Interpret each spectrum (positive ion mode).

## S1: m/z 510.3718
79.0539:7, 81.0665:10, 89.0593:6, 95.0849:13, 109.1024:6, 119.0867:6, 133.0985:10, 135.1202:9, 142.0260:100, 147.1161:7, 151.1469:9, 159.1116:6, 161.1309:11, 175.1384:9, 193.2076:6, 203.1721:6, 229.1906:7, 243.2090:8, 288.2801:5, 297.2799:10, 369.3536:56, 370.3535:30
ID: Likely CC(C)CCCC(C)C1CCC2C3CC=C4CC(OP(=O)(O)OCCN)CCC4(C)C3CCC12C or a close isomer (C29H52NO4P, [M+H]+). Retention time: 377 s.

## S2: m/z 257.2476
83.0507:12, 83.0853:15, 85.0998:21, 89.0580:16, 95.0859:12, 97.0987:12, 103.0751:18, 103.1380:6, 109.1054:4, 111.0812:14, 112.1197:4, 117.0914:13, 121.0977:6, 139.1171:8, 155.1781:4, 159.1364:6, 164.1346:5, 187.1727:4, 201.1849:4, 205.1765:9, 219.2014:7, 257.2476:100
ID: The ion is C16H33O2+. Retention time: 393 s.

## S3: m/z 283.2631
81.0703:24 C6H9+, 83.0854:83 C6H11+, 85.0999:22, 93.0701:42 C7H9+, 95.0861:54 C7H11+, 97.0644:32 C6H9O+, 97.1005:46 C7H13+, 111.0821:22, 111.1157:56 C8H15+, 121.1000:27, 125.0949:43, 129.0887:23, 135.1169:38 C10H15+, 139.1111:37 C9H15O+, 149.1335:53, 153.1263:33 C10H17O+, 163.1441:21, 167.1419:38 C11H19O+, 247.2423:100 C18H31+ loss of 2 H2O, 265.2538:65, 266.2570:22, 283.2639:22 precursor
ID: The ion is C18H35O2+. This scan alone may not settle the call. Estimated probability 0.98. Retention time: 399 s.

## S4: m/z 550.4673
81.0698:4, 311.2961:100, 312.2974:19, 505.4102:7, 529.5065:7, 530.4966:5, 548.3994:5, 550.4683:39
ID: The ion is C30H64NO7+. Much of the strong signal is not assigned to this ion. Retention time: 401 s.

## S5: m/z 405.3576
85.1016:27 C6H13+, 89.0597:100, 97.0997:5, 99.1152:6, 133.0857:63, 151.0989:8, 155.1805:5, 169.1971:7, 177.1123:20, 195.1226:64 C8H19O5+, 196.1254:7, 283.2623:56, 284.2687:18, 405.3572:16 precursor
ID: Tentatively 2-[2-[2-(2-pentadecoxyethoxy)ethoxy]ethoxy]ethanol, CCCCCCCCCCCCCCCOCCOCCOCCOCCO or a related isomer (C23H48O5, [M+H]+). Estimated probability 0.51. Retention time: 366 s.
Ranked candidates for C23H48O5 [M+H]+: 2-[2-[2-(2-pentadecoxyethoxy)ethoxy]ethoxy]ethanol, CCCCCCCCCCCCCCCOCCOCCOCCOCCO 0.44; none of these 0.56

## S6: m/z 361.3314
85.1019:14 C6H13+, 89.0597:100, 90.0634:4, 99.1199:12, 107.0682:6, 109.1021:6, 125.0106:6, 125.1323:6 C9H17+, 133.0852:25, 147.1099:4, 151.0950:60, 179.0198:5, 283.2648:5
ID: Ion C21H45O4+, likely [M+H]+ of C21H44O4; structure open. This scan alone may not settle the call. Estimated probability 0.84. Retention time: 372 s.
Ranked candidates for C21H44O4 [M+H]+: 2-[2-(2-pentadecoxyethoxy)ethoxy]ethanol, CCCCCCCCCCCCCCCOCCOCCOCCO 0.41; 2-[2-[2-(3,7,11-trimethyldodecoxy)ethoxy]ethoxy]ethanol, CC(C)CCCC(C)CCCC(C)CCOCCOCCOCCO 0.04; none of these 0.55

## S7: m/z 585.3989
83.0847:1 C6H11+, 95.0858:1 C7H11+, 97.0682:1, 119.0875:1, 145.0998:1, 171.1159:1 C13H15+, 261.1318:1 C12H21O6+, 301.1207:1, 311.2947:1 C20H39O2+, 312.2969:2, 313.2998:1, 319.1359:12 C12H24NaO8+, 320.1399:2, 343.3398:1, 527.3907:6 C28H56NaO7+ loss of C2H2O2, 528.3972:2, 530.4382:1, 583.4023:1, 585.3976:100 precursor
ID: Tentatively CCCCCCCCCCCCCCCCCC(=O)OCCOCCOCCOCCOCCOCC(=O)O or a related isomer (C30H58O9, [M+Na]+). Estimated probability 0.69. Retention time: 390 s.
Ranked candidates for C30H58O9 [M+Na]+: CCCCCCCCCCCCCCCCCC(=O)OCCOCCOCCOCCOCCOCC(=O)O 0.69; none of these 0.31

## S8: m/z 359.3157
81.0685:12, 83.0854:11 C6H11+, 85.0989:18, 89.0637:6, 95.0866:26, 97.1017:28 C7H13+, 99.1166:9 C7H15+, 109.1026:21, 111.1139:16, 113.1340:13, 123.1157:11 C9H15+, 151.1495:7, 155.1453:6, 187.1500:8, 249.2568:8 C18H33+, 267.2691:36 C18H35O+ loss of C3H8O3, 269.2660:6, 285.2788:7 C18H37O2+ loss of C3H6O2, 303.2905:8, 341.3053:100 C21H41O3+ loss of H2O, 342.3082:34, 357.2816:8
ID: Tentatively the lipid MG 18:0 (C21H42O4, [M+H]+). Estimated probability 0.56. Retention time: 392 s.

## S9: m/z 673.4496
97.1021:1, 121.1015:1 C9H13+, 177.1167:1, 187.0559:1, 193.0462:1, 270.2375:1, 283.2687:1, 287.1510:1, 311.2975:2, 312.3042:2, 313.2950:1, 363.1610:3 C14H28NaO9+, 364.1666:1, 389.1800:2, 407.1891:3, 408.1923:1, 615.4427:8 C32H64NaO9+ loss of C2H2O2, 616.4493:3, 629.4180:1, 670.4864:1, 671.5195:1, 673.4485:100 precursor
ID: Tentatively CCCCCCCCCCCCCCCCCC(=O)OCCOCCOCCOCCOCCOCCOCCOCC(=O)O or a related isomer (C34H66O11, [M+Na]+). This scan alone may not settle the call. Estimated probability 0.58. Retention time: 383 s.
Ranked candidates for C34H66O11 [M+Na]+: CCCCCCCCCCCCCCCCCC(=O)OCCOCCOCCOCCOCCOCCOCCOCC(=O)O 0.58; none of these 0.42

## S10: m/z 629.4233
87.0431:1 C4H7O2+, 215.1215:1, 261.1264:1 C19H17O+, 275.1136:1, 305.1535:1, 311.2905:1, 312.2997:1, 313.2991:1, 319.1394:2 C14H23O8+, 320.1414:1, 345.1530:1, 363.1624:6 C14H28NaO9+, 364.1667:1, 387.3253:1, 571.4185:6, 572.4193:2, 585.3982:1, 629.4233:100 precursor
ID: Tentatively CCCCCCCCCCCCCCCCCC(=O)OCCOCCOCCOCCOCCOCCOCC(=O)O or a related isomer (C32H62O10, [M+Na]+). Estimated probability 0.51. Retention time: 387 s.
Ranked candidates for C32H62O10 [M+Na]+: CCCCCCCCCCCCCCCCCC(=O)OCCOCCOCCOCCOCCOCCOCC(=O)O 0.51; polysorbate 60, CCCCCCCCCCCCCCCCCC(=O)OCCOCC(OCCO)C1OCC(OCCO)C1OCCO 0.09; none of these 0.40

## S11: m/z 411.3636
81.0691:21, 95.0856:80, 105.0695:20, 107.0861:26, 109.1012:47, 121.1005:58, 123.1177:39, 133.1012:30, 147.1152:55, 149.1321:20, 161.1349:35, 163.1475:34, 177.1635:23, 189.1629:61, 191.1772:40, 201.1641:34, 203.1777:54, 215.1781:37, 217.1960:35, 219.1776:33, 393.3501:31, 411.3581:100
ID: Candidate ion formulas, none certain: C29H47O+ (score 0.71, explains 59%). If C29H47O+: main product ions: 393.3501 C29H45+, 201.1641 C15H21+, 189.1629 C14H21+, 177.1635 C13H21+, 163.1475 C12H19+, 149.1321 C11H17+, 133.1012 C10H13+, 121.1005 C9H13+, 109.1012 C8H13+, 107.0861 C8H11+, 105.0695 C8H9+, 95.0856 C7H11+, 81.0691 C6H9+. Retention time: 381 s.

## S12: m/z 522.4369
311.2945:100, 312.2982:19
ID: The ion is C28H60NO7+. Much of the strong signal is not assigned to this ion. Retention time: 401 s.

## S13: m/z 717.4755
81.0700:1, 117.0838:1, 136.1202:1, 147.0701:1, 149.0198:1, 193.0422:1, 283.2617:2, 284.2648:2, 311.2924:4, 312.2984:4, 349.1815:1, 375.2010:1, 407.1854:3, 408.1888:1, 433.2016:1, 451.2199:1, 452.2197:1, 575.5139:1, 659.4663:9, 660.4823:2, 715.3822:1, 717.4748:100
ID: The ion is C36H70NaO12+. This scan alone may not settle the call. Retention time: 378 s.

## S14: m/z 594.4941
89.0601:7, 133.0830:6, 311.2938:100 C20H39O2+, 312.2963:21, 549.4376:8 C30H61O8+ loss of C2H7N, 594.4925:67 precursor
ID: Tentatively CCCCCCCCCCCCCCCCCC(=O)OCCOCCOCCOCCOCCOCCOCC or a related isomer (C32H64O8, [M+NH4]+). Likely class: Fatty Acyls. Estimated probability 0.62. Retention time: 394 s.
Ranked candidates for C32H64O8 [M+NH4]+: CCCCCCCCCCCCCCCCCC(=O)OCCOCCOCCOCCOCCOCCOCC 0.62; CCCCCCCCC=CCCCCCCCCOCCOCCOCCOCCOCCOCCOCCO 0.05; none of these 0.33

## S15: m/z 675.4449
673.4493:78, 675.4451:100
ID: The ion is C34H68KO10+. This ion alone may not settle the call. Retention time: 384 s.

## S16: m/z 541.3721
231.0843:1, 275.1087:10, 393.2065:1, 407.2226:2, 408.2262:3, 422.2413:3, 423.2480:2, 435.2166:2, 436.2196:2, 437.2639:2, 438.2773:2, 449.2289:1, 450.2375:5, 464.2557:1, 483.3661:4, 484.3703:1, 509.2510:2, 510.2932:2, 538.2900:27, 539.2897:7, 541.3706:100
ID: Tentative composition C28H54NaO8+. This scan alone may not settle the call. Retention time: 397 s.

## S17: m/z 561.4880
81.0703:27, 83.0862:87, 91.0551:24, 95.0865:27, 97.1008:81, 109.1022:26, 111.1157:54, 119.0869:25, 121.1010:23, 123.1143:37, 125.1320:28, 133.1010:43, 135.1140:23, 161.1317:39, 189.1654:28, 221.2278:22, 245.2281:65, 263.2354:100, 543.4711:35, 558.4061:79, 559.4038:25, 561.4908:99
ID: Fragments with one fitting formula: 161.1317 C12H17+, 133.1010 C10H13+, 125.1320 C9H17+, 121.1010 C9H13+, 97.1008 C7H13+, 81.0703 C6H9+. Candidate ion formulas, none certain: C36H65O4+ (score 0.31, explains 37%). Retention time: 369 s.

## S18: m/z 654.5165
133.0856:4, 311.2945:100 C20H39O2+, 312.2976:20, 637.4894:7 C34H69O10+ loss of NH3, 654.5163:8 precursor
ID: Likely CCCCCCCCCCCCCCCCCC(=O)OCCOCCOCCOCCOCCOCCOCCOCCO or a close isomer (C34H68O10, [M+NH4]+). Estimated probability 0.73. Retention time: 382 s.
Ranked candidates for C34H68O10 [M+NH4]+: CCCCCCCCCCCCCCCCCC(=O)OCCOCCOCCOCCOCCOCCOCCOCCO 0.73; none of these 0.27

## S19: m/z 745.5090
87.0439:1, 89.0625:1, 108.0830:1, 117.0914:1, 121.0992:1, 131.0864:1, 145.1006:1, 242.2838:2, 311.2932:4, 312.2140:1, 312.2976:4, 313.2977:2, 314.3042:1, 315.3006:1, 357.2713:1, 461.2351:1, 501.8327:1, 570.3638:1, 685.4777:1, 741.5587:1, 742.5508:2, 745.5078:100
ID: Fragments with one fitting formula: 145.1006 C11H13+, 117.0914 C6H13O2+, 87.0439 C4H7O2+. Retention time: 403 s.

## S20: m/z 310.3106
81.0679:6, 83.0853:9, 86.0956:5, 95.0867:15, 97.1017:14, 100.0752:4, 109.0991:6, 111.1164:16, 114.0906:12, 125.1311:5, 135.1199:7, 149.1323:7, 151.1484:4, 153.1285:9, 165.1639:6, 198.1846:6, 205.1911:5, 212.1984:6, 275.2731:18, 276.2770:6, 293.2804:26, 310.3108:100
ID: The ion is C20H40NO+. Retention time: 403 s.

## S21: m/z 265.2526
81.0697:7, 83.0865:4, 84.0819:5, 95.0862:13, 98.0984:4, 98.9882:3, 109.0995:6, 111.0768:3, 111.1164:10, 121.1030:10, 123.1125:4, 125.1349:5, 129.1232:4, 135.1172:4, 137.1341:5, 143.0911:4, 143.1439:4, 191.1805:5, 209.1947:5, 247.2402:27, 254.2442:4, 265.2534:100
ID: Fragments with one fitting formula: 135.1172 C10H15+, 111.1164 C8H15+, 95.0862 C7H11+, 81.0697 C6H9+. Retention time: 399 s.

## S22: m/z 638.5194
133.0869:6, 311.2943:100 C20H39O2+, 312.2988:15, 593.4598:11 C32H65O9+ loss of C2H7N, 638.5200:61 precursor
ID: Likely CCCCCCCCCCCCCCCCCC(=O)OCCOCCOCCOCCOCCOCCOCCOCC or a close isomer (C34H68O9, [M+NH4]+). Estimated probability 0.74. Retention time: 389 s.
Ranked candidates for C34H68O9 [M+NH4]+: CCCCCCCCCCCCCCCCCC(=O)OCCOCCOCCOCCOCCOCCOCCOCC 0.74; none of these 0.26

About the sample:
Organism or sample type: Homo sapiens
Mass spectrometer: maXis
Preparation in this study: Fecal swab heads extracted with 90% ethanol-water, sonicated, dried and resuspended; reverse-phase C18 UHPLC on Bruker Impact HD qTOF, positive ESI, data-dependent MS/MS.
Extract: 90% ethanol-water
Material: feces (swab extract)
Data set: AMG Veg 500 09222016
